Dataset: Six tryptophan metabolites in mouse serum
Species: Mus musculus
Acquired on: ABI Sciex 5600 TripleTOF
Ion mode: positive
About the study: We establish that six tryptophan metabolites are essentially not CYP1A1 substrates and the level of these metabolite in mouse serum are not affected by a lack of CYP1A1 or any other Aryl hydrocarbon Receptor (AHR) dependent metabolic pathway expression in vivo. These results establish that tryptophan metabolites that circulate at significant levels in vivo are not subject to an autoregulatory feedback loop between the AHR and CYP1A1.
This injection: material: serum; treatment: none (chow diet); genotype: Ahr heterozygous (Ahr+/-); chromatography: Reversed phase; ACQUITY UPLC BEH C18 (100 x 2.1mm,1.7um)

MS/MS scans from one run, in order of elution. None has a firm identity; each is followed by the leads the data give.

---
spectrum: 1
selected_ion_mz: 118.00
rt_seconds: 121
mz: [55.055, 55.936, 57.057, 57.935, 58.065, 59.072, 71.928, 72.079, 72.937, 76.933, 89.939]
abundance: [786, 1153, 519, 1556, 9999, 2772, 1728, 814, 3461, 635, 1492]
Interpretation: Reads as inorganic or metal-containing ion. (p = 0.80)

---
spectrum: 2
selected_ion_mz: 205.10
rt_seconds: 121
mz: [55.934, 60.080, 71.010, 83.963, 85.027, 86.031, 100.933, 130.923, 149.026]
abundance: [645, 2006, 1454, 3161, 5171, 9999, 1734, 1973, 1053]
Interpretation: Reads as inorganic or metal-containing ion. This scan alone may not settle the call. (p = 0.78)

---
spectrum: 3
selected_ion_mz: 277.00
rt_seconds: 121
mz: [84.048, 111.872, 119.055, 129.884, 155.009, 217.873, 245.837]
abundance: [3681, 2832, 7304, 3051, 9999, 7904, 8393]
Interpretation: Reads as inorganic or metal-containing ion. This scan alone may not settle the call. (p = 0.78)
